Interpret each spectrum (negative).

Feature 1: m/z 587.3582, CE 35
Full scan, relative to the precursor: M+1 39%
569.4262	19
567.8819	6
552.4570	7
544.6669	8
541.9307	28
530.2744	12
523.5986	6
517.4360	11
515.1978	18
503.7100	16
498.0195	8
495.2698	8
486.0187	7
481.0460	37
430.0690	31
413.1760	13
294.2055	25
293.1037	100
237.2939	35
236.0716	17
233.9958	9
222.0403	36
Tentative composition C34H51O8-. Much of the strong signal is not assigned to this ion. Retention time: 73.8 min.

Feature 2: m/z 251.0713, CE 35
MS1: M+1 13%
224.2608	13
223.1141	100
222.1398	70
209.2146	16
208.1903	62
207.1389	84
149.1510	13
Tentative composition C16H11O3-. A better scan would help confirm this. Retention time: 73.8 min.

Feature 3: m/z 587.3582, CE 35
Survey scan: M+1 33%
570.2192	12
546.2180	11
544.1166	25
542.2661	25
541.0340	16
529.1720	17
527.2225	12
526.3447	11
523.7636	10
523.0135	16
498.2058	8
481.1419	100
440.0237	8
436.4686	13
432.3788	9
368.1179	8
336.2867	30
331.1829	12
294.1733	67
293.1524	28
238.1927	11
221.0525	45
Tentative composition C34H51O8-. A better scan would help confirm this. Much of the strong signal is not assigned to this ion. Retention time: 73.8 min.

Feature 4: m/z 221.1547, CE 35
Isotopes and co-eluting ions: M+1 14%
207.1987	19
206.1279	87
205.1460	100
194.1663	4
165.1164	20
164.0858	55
Tentative composition C14H21O2-. Much of the strong signal is not assigned to this ion. Retention time: 73.8 min.

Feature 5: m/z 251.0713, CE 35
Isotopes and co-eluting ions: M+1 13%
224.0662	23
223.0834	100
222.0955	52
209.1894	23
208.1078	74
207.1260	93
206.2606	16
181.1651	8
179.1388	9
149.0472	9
Tentative composition C16H11O3-. A better scan would help confirm this. Retention time: 73.8 min.

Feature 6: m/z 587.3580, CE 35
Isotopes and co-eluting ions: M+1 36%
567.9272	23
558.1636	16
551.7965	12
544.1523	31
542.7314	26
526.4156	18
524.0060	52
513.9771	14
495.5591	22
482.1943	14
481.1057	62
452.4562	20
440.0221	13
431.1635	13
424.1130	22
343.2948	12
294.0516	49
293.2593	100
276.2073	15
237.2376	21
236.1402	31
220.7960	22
Tentative composition C34H51O8-. A better scan would help confirm this. Much of the strong signal is not assigned to this ion. Retention time: 73.9 min.

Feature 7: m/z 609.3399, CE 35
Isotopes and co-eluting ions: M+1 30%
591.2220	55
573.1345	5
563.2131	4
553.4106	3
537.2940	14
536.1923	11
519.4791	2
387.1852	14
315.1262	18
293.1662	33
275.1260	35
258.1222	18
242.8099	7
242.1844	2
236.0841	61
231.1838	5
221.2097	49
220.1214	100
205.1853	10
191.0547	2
Tentative composition C34H50NaO8-. Another ion of the same compound would help confirm this. Retention time: 73.9 min.

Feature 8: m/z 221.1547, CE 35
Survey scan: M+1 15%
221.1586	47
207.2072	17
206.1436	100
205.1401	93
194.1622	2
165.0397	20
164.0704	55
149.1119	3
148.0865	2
Tentative composition C14H21O2-. A better scan would help confirm this. Much of the strong signal is not assigned to this ion. Retention time: 73.9 min.

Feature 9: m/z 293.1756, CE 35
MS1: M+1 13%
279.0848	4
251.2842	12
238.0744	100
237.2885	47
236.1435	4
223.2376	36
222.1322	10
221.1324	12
Tentative composition C17H25O4-. Much of the strong signal is not assigned to this ion. Retention time: 73.9 min.

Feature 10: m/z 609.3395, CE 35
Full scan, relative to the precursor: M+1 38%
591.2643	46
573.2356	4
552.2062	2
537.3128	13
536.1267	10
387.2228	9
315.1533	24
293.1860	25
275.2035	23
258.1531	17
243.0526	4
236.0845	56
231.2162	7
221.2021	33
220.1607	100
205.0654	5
Tentative composition C34H50NaO8-. Another ion of the same compound would help confirm this. Much of the strong signal is not assigned to this ion. Retention time: 73.9 min.

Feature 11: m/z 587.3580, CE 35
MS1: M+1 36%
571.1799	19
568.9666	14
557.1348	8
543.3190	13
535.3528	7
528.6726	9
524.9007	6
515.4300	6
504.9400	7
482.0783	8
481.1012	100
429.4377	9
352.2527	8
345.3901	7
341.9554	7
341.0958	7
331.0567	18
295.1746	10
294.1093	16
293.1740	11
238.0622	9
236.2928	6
Tentative composition C34H51O8-. A better scan would help confirm this. Much of the strong signal is not assigned to this ion. Retention time: 73.9 min.

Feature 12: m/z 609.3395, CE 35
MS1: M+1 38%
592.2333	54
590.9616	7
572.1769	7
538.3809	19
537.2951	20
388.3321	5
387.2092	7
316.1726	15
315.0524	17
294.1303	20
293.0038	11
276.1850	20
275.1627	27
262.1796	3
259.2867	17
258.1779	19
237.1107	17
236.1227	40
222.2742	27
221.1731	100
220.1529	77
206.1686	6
Tentative composition C34H50NaO8-. Another ion of the same compound would help confirm this. Much of the strong signal is not assigned to this ion. Retention time: 73.9 min.

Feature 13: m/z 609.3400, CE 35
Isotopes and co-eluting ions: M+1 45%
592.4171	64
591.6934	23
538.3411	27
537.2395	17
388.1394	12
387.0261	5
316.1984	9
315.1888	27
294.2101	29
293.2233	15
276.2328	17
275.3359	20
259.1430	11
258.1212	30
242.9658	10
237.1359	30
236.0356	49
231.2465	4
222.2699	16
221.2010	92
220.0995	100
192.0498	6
Tentative composition C34H50NaO8-. Another ion of the same compound would help confirm this. Much of the strong signal is not assigned to this ion. Retention time: 73.9 min.

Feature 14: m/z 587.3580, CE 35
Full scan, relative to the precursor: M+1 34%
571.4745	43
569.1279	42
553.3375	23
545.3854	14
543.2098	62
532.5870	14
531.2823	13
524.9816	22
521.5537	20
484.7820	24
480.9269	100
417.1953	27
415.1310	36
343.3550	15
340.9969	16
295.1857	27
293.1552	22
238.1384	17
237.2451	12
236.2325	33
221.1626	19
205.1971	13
Tentative composition C34H51O8-. A better scan would help confirm this. Much of the strong signal is not assigned to this ion. Retention time: 74.0 min.

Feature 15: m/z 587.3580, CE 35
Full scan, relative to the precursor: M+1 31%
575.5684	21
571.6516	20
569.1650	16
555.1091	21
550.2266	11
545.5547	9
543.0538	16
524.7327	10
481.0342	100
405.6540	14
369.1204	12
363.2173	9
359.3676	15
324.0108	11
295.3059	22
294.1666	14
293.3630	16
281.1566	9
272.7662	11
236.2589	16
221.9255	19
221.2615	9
Tentative composition C34H51O8-. A better scan would help confirm this. Much of the strong signal is not assigned to this ion. Retention time: 74.0 min.

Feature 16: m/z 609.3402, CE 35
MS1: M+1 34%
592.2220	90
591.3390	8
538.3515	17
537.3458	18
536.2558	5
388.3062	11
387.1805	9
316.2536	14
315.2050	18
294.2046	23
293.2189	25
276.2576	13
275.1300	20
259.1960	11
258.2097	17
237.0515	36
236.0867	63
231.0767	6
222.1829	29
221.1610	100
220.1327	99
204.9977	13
Tentative composition C34H50NaO8-. Another ion of the same compound would help confirm this. Much of the strong signal is not assigned to this ion. Retention time: 74.0 min.

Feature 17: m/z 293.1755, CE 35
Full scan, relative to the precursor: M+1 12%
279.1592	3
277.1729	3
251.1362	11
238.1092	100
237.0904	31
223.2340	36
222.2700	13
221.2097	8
Tentative composition C17H25O4-. Much of the strong signal is not assigned to this ion. Retention time: 74.0 min.

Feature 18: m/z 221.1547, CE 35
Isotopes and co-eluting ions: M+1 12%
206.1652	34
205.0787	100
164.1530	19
Tentative composition C14H21O2-. A better scan would help confirm this. Much of the strong signal is not assigned to this ion. Retention time: 74.1 min.

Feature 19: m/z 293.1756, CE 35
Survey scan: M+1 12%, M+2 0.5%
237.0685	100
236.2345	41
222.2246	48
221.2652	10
Tentative composition C17H25O4-. Much of the strong signal is not assigned to this ion. Retention time: 74.1 min.

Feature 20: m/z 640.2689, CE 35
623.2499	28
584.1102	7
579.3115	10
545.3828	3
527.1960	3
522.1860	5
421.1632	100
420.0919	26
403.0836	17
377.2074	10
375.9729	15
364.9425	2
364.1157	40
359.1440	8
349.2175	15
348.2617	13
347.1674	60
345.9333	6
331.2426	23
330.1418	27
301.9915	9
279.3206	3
Ranked ion formulas (unconfirmed): C33H42N3O8S- 0.10. Retention time: 74.1 min.

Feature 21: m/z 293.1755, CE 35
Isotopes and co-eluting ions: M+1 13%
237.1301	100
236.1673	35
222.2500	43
Tentative composition C17H25O4-. A better scan would help confirm this. Retention time: 74.1 min.

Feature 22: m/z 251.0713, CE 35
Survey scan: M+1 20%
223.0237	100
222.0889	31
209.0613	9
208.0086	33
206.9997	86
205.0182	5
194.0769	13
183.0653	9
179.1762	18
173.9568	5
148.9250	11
Tentative composition C16H11O3-. A better scan would help confirm this. Retention time: 74.1 min.

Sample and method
Acquired on: LTQ-FT (Thermo Fisher Scientific)
This injection: blank injection
Project: LC-MS analysis of parsley
